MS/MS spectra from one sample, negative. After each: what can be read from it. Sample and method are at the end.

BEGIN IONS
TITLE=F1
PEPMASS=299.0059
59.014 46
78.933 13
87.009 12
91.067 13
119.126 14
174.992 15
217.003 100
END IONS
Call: No annotation. The spectrum may be mixed. Elutes at 26.3 min. Energy setting: 30.

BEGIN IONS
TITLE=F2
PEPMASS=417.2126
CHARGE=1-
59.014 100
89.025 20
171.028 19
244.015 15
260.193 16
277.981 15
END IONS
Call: Ion formula probably C20H33O9-. The spectrum may be mixed. Elutes at 26.3 min. Energy setting: 30.

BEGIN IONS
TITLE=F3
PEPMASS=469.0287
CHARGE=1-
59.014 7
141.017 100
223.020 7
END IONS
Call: Reads as salt cluster ion (C12H18O12Na5-). Elutes at 26.3 min. Energy setting: 30.

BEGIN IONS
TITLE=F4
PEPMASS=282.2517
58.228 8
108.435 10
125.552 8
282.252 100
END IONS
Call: Ion formula probably C18H33O2-. What was isolated is the M+1 isotope of that ion. Elutes at 26.3 min. Energy setting: 30.

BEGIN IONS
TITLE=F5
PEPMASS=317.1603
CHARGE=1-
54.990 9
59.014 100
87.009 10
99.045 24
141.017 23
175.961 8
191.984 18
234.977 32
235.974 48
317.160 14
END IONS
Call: Composition C15H25O7-; not identified further. This scan alone may not settle the call. Elutes at 26.3 min. Energy setting: 30.

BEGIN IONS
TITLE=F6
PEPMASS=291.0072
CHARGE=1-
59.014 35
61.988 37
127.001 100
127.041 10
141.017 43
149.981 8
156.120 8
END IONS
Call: Not annotated. Elutes at 26.3 min. Energy setting: 30.

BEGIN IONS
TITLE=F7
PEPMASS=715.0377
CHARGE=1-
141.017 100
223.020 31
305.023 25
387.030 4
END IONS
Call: Reads as salt cluster ion (C18H27O18Na8-). Elutes at 26.3 min. Energy setting: 30.

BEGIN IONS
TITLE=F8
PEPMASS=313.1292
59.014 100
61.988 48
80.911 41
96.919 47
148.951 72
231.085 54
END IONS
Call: Ion formula probably C15H21O7-. This scan alone may not settle the call. Some main peaks are unassigned, so the spectrum may be mixed. The spectrum may be mixed. Elutes at 26.3 min. Energy setting: 30.

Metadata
Species: Caenorhabditis elegans
Mass spectrometer: Thermo Orbitrap ID-X Tribrid
Preparation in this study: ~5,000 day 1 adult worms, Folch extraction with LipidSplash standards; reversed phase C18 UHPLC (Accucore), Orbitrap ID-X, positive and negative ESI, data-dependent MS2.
Method: negative mode lipidomics, C18
Material: whole worms (day 1 adults)
Medium: NGM plates with OP50, 51 mM NaCl
Time: day 1 adult
Genotype: osm-8(dr170) mutant
Study: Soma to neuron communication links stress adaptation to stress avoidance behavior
